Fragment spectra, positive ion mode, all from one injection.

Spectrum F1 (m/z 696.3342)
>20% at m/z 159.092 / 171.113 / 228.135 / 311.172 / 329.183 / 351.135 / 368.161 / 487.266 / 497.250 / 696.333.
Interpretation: Tentatively CC(NC(=O)C(N)C(C)C)C(=O)NCC(=O)NC(C(=O)NC(Cc1c[nH]c2ccccc12)C(=O)NC(Cc1ccc(O)cc1)C(=O)O)C(C)O or a related isomer (C34H45N7O9, [M+H]+). Likely class: Polypeptides. Confidence 0.52. Retention 3.3 min.
Structure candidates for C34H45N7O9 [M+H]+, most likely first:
CC(NC(=O)C(N)C(C)C)C(=O)NCC(=O)NC(C(=O)NC(Cc1c[nH]c2ccccc12)C(=O)NC(Cc1ccc(O)cc1)C(=O)O)C(C)O (0.41)
none of these (0.59)
Fragment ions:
m/z 159.092 C10H11N2+
m/z 171.113 C8H15N2O2+
m/z 228.135 C10H18N3O3+
m/z 696.333 C34H46N7O9+ (precursor)

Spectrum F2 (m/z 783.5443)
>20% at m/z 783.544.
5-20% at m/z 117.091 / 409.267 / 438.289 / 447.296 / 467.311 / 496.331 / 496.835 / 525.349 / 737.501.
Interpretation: Losses from the precursor: C2H6O to 737.501. No confident formula. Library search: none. Retention 11.9 min.

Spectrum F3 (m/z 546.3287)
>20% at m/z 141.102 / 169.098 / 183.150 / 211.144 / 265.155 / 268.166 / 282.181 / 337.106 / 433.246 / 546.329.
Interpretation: Tentatively CCC(C)C(N)C(=O)N1CCCC1C(=O)NC(C)C(=O)NC(C(=O)NC(Cc1ccccc1)C(=O)O)C(C)C or a related isomer (C28H43N5O6, [M+H]+). Confidence 0.52. Retention 3.7 min.
Structure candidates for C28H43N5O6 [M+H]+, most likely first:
CCC(C)C(N)C(=O)N1CCCC1C(=O)NC(C)C(=O)NC(C(=O)NC(Cc1ccccc1)C(=O)O)C(C)C (0.41)
CC(C)CC(N)C(=O)N1CCCC1C(=O)NC(C)C(=O)NC(C(=O)NC(Cc1ccccc1)C(=O)O)C(C)C (in silico) (0.04)
none of these (0.55)
Fragment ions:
m/z 141.102 C7H13N2O+
m/z 169.098 C8H13N2O2+
m/z 183.150 C10H19N2O+
m/z 211.144 C11H19N2O2+
m/z 265.155 C14H21N2O3+
m/z 268.166 C13H22N3O3+
m/z 282.181 C14H24N3O3+
m/z 546.329 C28H44N5O6+ (precursor)

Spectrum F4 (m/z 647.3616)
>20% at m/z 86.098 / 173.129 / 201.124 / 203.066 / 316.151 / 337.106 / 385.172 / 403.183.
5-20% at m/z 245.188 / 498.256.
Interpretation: Tentatively CCC(C)C(NC(=O)C(CC(=O)O)NC(=O)C(N)CO)C(=O)NC(CO)C(=O)NC(CC(C)C)C(=O)NC(CC(C)C)C(=O)O or a related isomer (C28H50N6O11, [M+H]+). Confidence 0.52. Retention 3.7 min.
Structure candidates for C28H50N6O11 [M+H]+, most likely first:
CCC(C)C(NC(=O)C(CC(=O)O)NC(=O)C(N)CO)C(=O)NC(CO)C(=O)NC(CC(C)C)C(=O)NC(CC(C)C)C(=O)O (0.19)
none of these (0.81)
Fragment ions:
m/z 86.098 C5H12N+
m/z 173.129 C8H17N2O2+
m/z 201.124 C9H17N2O3+
m/z 245.188 C12H25N2O3+
m/z 316.151 C13H22N3O6+

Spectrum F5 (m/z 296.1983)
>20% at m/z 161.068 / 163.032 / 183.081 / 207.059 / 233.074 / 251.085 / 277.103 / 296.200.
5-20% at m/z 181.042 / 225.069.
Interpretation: No confident formula. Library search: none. Retention 7.5 min.

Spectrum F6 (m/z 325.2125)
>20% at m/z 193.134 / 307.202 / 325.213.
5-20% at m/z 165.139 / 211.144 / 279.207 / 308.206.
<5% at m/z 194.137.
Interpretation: C17H29N2O4+; most likely C17H28N2O4 as [M+H]+. No structure assigned. Confidence 0.72. Retention 3.6 min.
Fragment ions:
m/z 165.139 C10H17N2+
m/z 193.134 C11H17N2O+
m/z 211.144 C11H19N2O2+
m/z 279.207 C16H27N2O2+ (CH2O2 lost)
m/z 307.202 C17H27N2O3+ (H2O lost)
m/z 325.213 C17H29N2O4+ (precursor)

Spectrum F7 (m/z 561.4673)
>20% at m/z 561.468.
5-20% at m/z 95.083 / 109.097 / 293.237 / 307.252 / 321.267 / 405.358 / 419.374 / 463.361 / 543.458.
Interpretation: Losses from the precursor: H2O to 543.458. No confident formula. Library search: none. Retention 6.7 min.

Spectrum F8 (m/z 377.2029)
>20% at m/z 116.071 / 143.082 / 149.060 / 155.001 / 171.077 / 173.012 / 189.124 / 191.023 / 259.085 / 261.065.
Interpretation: C15H29N4O7+; most likely C15H28N4O7 as [M+H]+. No structure assigned. Confidence 0.76. Retention 0.5 min.
Structure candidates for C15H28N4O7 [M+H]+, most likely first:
CC(NC(=O)C(NC(=O)C(N)CO)C(C)O)C(=O)NC(C(=O)O)C(C)C (in silico) (0.10)
CC(NC(=O)C(CO)NC(=O)C(N)C(C)O)C(=O)NC(C(=O)O)C(C)C (in silico) (0.05)
none of these (0.85)
Fragment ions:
m/z 116.071 C5H10NO2+
m/z 143.082 C6H11N2O2+
m/z 149.060 C9H9O2+
m/z 171.077 C7H11N2O3+
m/z 189.124 C8H17N2O3+

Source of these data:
Organism: Homo sapiens
MS platform: maXis
Preparation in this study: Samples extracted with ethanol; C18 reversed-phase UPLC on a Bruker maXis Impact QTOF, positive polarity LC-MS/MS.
Clinical group: healthy late preterm infant
Method: C18 RP-UPLC maXis Impact positive mode
Material: oral cavity swab
